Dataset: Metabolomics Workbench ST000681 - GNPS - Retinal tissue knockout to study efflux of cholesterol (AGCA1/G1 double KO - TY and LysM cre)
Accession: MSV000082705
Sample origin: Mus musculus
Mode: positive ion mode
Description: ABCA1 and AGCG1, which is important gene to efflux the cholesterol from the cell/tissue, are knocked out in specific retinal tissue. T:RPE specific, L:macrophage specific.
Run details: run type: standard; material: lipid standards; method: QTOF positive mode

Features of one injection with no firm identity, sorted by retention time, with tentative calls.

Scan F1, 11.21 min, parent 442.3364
dominant (above 30% of base peak): 366.263 425.310 [C21H45O8+ (NH3 lost)] 442.334 [C21H48NO8+ precursor]. intermediate (5-30%): 59.051 175.132 [C9H19O3+] 233.173 [C12H25O4+] 279.095. minor (below 5%): 117.090 [C6H13O2+] 251.182 291.217 301.142 309.226 327.289 357.149.
Result: Ion C21H48NO8+, likely [M+NH4]+ of C21H44O8; structure open. This scan alone may not settle the call. (p = 0.81).
Possible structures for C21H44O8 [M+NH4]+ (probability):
- PPG (7), CC(O)COC(C)COC(C)COC(C)COC(C)COC(C)COC(C)CO: 0.11
- something else: 0.89

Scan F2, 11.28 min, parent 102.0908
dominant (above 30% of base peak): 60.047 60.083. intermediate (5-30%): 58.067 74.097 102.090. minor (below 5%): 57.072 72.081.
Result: Best ion formula, uncertain: C5H12NO+.

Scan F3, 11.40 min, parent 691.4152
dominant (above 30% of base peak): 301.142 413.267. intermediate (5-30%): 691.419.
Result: Best ion formula, uncertain: C40H60NaO8+. This scan alone may not settle the call. (p = 0.84)

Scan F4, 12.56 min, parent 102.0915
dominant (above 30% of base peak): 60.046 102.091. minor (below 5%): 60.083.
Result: Best ion formula, uncertain: C5H12NO+. Much of the strong signal is not assigned to this ion.

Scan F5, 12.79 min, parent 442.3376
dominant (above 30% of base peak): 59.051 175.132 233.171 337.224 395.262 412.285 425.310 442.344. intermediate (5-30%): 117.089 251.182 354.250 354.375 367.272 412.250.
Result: Best ion formula, uncertain: C21H48NO8+.

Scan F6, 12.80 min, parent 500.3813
dominant (above 30% of base peak): 233.177 395.262 425.312 [C21H45O8+ (C3H9NO lost)] 442.339 483.351 [C24H51O9+ (NH3 lost)] 500.382 [C24H54NO9+ precursor]. intermediate (5-30%): 59.051 175.132 [C9H19O3+] 291.209 309.233 337.229 367.277 412.278 412.299.
Result: Ion formula C24H54NO9+; adduct and structure open. Likely class: Organooxygen compounds. This scan alone may not settle the call. (p = 0.95)

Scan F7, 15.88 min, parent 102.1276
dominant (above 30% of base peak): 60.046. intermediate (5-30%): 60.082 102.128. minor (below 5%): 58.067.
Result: Best ion formula, uncertain: C6H16N+. Much of the strong signal is not assigned to this ion.

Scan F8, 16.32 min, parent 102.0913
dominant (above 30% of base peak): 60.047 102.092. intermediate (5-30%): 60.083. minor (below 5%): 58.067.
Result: Best ion formula, uncertain: C5H12NO+. Much of the strong signal is not assigned to this ion.

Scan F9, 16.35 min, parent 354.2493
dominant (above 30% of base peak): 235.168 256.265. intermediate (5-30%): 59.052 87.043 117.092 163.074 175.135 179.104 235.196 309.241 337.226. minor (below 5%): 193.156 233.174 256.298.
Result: Ion formula C16H36NO7+; adduct and structure open. This scan alone may not settle the call. Much of the strong signal is not assigned to this ion.

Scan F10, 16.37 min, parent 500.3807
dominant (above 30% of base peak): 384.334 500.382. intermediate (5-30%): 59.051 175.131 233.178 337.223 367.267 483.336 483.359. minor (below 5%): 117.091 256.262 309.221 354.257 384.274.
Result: Ion formula C24H54NO9+; adduct and structure open. This scan alone may not settle the call.

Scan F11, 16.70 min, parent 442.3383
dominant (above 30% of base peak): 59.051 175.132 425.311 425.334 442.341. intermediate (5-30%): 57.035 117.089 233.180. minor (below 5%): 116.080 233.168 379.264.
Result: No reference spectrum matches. No formula scored well. Precursor loses NH3 to 425.311. Small ions: 57.035 C3H5O+.

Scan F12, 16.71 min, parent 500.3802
dominant (above 30% of base peak): 175.132 [C9H19O3+] 425.310 [C21H45O8+ (C3H9NO lost)] 442.338 483.350 [C24H51O9+ (NH3 lost)] 500.380 [C24H54NO9+ precursor]. intermediate (5-30%): 59.051 117.090 [C6H13O2+] 233.173 [C12H25O4+] 291.214 309.227 [C15H33O6+]. minor (below 5%): 251.192 349.270 367.261 442.270.
Result: [M+NH4]+ of C24H50O9; a weak lead is PPG (8), CC(O)COC(C)COC(C)COC(C)COC(C)COC(C)COC(C)COC(C)CO or something close to it. This scan alone may not settle the call. (p = 0.54).
Possible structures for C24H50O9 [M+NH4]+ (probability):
- PPG (8), CC(O)COC(C)COC(C)COC(C)COC(C)COC(C)COC(C)COC(C)CO: 0.14
- CC(O)COC(C)COC(C)COC(C)COCC(C)OCC(C)OCC(C)OCC(C)O: 0.05
- OCCCOCCCOCCCOCCCOCCCOCCCOCCCOCCCO: 0.04
- something else: 0.77

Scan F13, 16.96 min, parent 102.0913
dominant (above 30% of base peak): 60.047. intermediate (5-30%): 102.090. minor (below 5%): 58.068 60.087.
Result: Best ion formula, uncertain: C5H12NO+. Much of the strong signal is not assigned to this ion.

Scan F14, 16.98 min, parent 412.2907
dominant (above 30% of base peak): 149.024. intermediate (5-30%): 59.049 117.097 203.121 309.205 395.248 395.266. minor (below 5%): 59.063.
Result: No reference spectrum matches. No formula scored well. Precursor loses NH3 to 395.266. Small ions: 59.049 C3H7O+.

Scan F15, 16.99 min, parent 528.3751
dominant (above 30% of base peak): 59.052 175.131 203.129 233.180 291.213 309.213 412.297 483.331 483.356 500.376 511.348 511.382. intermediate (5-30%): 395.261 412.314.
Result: Best ion formula, uncertain: C25H54NO10+. The call may need more than this one scan.

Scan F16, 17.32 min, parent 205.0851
dominant (above 30% of base peak): 149.023 [C8H5O3+ (C4H8 lost)]. intermediate (5-30%): 65.039 [C5H5+] 121.029 [C7H5O2+ (C5H8O lost)].
Result: Likely Monobutyl phthalate, CCCCOC(=O)c1ccccc1C(=O)O or a close isomer (C12H14O4, [M+H-H2O]+). (p = 0.86).
Possible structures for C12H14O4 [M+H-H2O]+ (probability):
- Monobutyl phthalate, CCCCOC(=O)c1ccccc1C(=O)O: 0.41
- something else: 0.59
